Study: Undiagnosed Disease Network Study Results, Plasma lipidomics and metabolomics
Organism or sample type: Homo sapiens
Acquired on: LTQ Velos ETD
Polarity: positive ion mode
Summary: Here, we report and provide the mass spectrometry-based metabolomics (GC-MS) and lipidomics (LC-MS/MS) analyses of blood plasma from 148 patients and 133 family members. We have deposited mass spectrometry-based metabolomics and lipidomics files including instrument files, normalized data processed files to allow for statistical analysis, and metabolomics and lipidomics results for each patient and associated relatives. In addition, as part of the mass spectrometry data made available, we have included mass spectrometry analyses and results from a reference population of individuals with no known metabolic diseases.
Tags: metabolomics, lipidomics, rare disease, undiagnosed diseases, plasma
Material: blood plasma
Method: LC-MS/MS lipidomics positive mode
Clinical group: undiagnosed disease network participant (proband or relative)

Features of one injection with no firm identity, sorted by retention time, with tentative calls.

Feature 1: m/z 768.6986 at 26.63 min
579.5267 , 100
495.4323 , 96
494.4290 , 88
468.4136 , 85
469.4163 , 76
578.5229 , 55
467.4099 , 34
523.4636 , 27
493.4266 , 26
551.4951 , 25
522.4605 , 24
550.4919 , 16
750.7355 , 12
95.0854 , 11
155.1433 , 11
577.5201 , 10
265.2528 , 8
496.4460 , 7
Low-mass fragments fit 155.1433 C10H19O+, 95.0854 C7H11+.

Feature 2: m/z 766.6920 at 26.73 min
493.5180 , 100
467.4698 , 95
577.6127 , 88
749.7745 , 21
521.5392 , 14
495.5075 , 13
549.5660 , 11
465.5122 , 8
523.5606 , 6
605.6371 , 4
Composition C47H92NO6+; not identified further. This scan alone may not settle the call.

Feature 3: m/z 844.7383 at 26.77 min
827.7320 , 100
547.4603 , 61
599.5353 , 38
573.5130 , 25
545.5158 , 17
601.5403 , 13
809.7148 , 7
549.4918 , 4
Composition C53H98NO6+; not identified further. This scan alone may not settle the call.

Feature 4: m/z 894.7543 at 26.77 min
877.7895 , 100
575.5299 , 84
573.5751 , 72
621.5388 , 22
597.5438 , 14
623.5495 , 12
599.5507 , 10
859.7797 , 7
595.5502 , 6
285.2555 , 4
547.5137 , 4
Ion formula probably C57H100NO6+. Much of the strong signal is not assigned to this ion.

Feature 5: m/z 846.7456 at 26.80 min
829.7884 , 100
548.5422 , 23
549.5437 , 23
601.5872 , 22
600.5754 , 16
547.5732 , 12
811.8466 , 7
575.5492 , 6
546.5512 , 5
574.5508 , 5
Composition C53H98NO6+; not identified further. What was isolated is the M+2 isotope of that ion.

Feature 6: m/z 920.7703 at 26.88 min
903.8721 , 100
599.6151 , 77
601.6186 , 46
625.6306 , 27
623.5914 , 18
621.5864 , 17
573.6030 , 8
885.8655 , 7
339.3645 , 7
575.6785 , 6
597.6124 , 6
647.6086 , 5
Ion formula probably C59H102NO6+. Class: Glycerolipids. Estimated probability 0.82.
Assigned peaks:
  625.6306 = C44H81O+
  621.5864 = C43H75NO+•
  599.6151 = C42H79O+

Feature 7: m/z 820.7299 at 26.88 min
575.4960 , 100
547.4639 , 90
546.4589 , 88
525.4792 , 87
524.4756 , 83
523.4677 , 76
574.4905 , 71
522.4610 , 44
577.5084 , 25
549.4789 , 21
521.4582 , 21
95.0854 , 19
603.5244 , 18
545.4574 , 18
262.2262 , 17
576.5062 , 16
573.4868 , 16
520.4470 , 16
Ion formula probably C51H96NO6+. What was isolated is the M+2 isotope of that ion.

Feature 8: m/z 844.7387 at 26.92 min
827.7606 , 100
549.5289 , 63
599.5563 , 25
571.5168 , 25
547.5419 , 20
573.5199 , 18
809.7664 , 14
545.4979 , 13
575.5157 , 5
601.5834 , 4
Ion formula probably C53H98NO6+.

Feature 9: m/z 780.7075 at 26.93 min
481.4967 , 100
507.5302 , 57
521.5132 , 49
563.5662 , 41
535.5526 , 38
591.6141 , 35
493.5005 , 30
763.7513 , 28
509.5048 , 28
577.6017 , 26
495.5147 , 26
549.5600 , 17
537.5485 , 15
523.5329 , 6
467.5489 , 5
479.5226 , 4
Ion formula probably C48H94NO6+.

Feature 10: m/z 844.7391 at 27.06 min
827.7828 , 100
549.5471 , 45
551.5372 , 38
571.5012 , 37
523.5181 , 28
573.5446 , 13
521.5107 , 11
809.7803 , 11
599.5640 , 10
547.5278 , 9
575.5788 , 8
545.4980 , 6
Ion formula probably C53H98NO6+.

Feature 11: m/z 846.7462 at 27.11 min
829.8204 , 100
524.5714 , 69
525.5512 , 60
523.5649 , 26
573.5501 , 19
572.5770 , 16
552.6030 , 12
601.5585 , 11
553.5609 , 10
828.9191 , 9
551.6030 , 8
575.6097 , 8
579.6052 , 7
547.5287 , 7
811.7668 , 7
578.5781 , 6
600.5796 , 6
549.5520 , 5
Composition C53H98NO6+; not identified further. What was isolated is the M+2 isotope of that ion.

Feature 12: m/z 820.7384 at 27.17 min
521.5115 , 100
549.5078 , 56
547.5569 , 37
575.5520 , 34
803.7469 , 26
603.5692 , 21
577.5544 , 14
Composition C51H98NO6+; not identified further. This scan alone may not settle the call.

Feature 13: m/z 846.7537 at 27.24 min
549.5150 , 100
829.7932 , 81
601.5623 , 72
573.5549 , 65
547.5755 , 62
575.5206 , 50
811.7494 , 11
Composition C53H100NO6+; not identified further. This scan alone may not settle the call.

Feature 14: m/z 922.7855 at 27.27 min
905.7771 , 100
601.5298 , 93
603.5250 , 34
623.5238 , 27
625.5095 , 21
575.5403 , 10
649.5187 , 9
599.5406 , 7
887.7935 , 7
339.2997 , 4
Composition C59H104NO6+; not identified further. Estimated probability 1.00.
Assigned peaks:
  649.5187 = C43H69O4+
  625.5095 = C40H67NO4+•
  623.5238 = C38H71O6+
  603.5250 = C38H69NO4+•
  599.5406 = C40H71O3+
  575.5403 = C38H71O3+

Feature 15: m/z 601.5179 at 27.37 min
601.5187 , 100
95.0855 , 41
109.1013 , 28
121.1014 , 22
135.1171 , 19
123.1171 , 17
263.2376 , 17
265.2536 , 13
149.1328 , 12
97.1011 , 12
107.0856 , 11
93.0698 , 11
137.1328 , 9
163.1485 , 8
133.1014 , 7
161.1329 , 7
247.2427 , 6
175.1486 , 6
Ion C39H69O4+, likely [M+H-H2O]+ of C39H70O5; structure open. Estimated probability 0.85.
Assigned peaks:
  601.5187 = precursor
  265.2536 = C18H33O+
  263.2376 = C18H31O+
  247.2427 = C18H31+
  175.1486 = C13H19+
  163.1485 = C12H19+
  161.1329 = C12H17+
  149.1328 = C11H17+
  137.1328 = C10H17+
  135.1171 = C10H15+
  133.1014 = C10H13+
  123.1171 = C9H15+
  121.1014 = C9H13+
  109.1013 = C8H13+
  107.0856 = C8H11+
  97.1011 = C7H13+
  95.0855 = C7H11+
  93.0698 = C7H9+
